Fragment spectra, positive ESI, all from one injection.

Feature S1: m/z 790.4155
70.0660 | 999 = C4H8N+
229.1553 | 629 = C11H21N2O3+
120.0814 | 273 = C8H10N+
155.0820 | 268 = C7H11N2O2+
136.0761 | 261 = C8H10NO+
233.1291 | 175 = C13H17N2O2+
127.0871 | 163 = C6H11N2O+
286.1769 | 136 = C13H24N3O4+
383.2298 | 132
217.1342 | 94 = C13H17N2O+
261.1241 | 93 = C14H17N2O3+
183.1497 | 56 = C10H19N2O+
245.1291 | 48 = C14H17N2O2+
Interpretation: Tentatively CCC(C)C(NC(=O)C1CCCN1C(=O)CNC(=O)C1CCCN1C(=O)C(Cc1ccccc1)NC(=O)C1CCCN1C(=O)C(N)Cc1ccc(O)cc1)C(=O)O or a related isomer (C41H55N7O9, [M+H]+). Estimated probability 0.70. Eluted at 359 s.
Chance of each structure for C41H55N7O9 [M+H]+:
0.70 CCC(C)C(NC(=O)C1CCCN1C(=O)CNC(=O)C1CCCN1C(=O)C(Cc1ccccc1)NC(=O)C1CCCN1C(=O)C(N)Cc1ccc(O)cc1)C(=O)O
0.03 CC(C)CC(NC(=O)C1CCCN1C(=O)CNC(=O)C1CCCN1C(=O)C(Cc1ccccc1)NC(=O)C1CCCN1C(=O)C(N)Cc1ccc(O)cc1)C(=O)O (in silico)
0.27 other

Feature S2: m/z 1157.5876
70.0660 | 999 = C4H8N+
229.1553 | 579 = C11H21N2O3+
212.1035 | 255 = C9H14N3O3+
141.1026 | 189 = C7H13N2O+
167.0821 | 174 = C8H11N2O2+
120.0814 | 153 = C8H10N+
169.0980 | 94 = C8H13N2O2+
207.1136 | 89 = C11H15N2O2+
185.0925 | 81 = C8H13N2O3+
86.0973 | 70 = C5H12N+
157.0977 | 65 = C7H13N2O2+
184.1086 | 64 = C8H14N3O2+
238.1194 | 58 = C11H16N3O3+
195.0772 | 57 = C9H11N2O3+
256.1293 | 53 = C11H18N3O4+
440.2503 | 51 = C19H38NO10+
235.1079 | 47 = C12H15N2O3+
209.1653 | 45 = C12H21N2O+
309.1447 | 43
Interpretation: Tentative composition C53H81N12O17+. Estimated probability 0.63. Eluted at 357 s.

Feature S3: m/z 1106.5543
86.0973 | 999 = C5H12N+
70.0661 | 786 = C4H8N+
233.1291 | 727 = C13H17N2O2+
261.1243 | 422 = C14H17N2O3+
120.0813 | 304 = C8H10N+
101.0717 | 254 = C4H9N2O+
116.0712 | 244 = C5H10NO2+
136.0764 | 203 = C8H10NO+
230.0779 | 181 = C8H12N3O5+
132.0770 | 143 = C4H10N3O2+
226.0832 | 142 = C9H12N3O4+
376.1872 | 134 = C19H26N3O5+
243.1100 | 132 = C9H15N4O4+
84.0452 | 121 = C4H6NO+
279.1352 | 115 = C14H19N2O4+
87.0564 | 111 = C3H7N2O+
233.1660 | 111 = C14H21N2O+
198.0888 | 111 = C8H12N3O3+
129.0669 | 104 = C5H9N2O2+
244.0932 | 101 = C9H14N3O5+
88.0402 | 100 = C3H6NO2+
341.1098 | 95
133.0614 | 94 = C4H9N2O3+
70.0297 | 93 = C3H4NO+
183.1496 | 88 = C10H19N2O+
390.1781 | 81
261.1600 | 78 = C15H21N2O2+
276.1354 | 72 = C14H18N3O3+
Interpretation: Tentative composition C53H76N11O15+. A better scan would help confirm this. Estimated probability 0.70. Eluted at 360 s.

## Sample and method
Sample origin: Bifidobacterium longum
Instrument: Q Exactive
Study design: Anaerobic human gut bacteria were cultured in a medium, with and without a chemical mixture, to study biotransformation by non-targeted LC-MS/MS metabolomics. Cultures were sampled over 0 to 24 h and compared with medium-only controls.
Strain: ATCC 15697
Time: 18 h
Method: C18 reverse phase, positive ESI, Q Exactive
Extract: methanol-water 4:1
Treatment: chemical mixture added
Title: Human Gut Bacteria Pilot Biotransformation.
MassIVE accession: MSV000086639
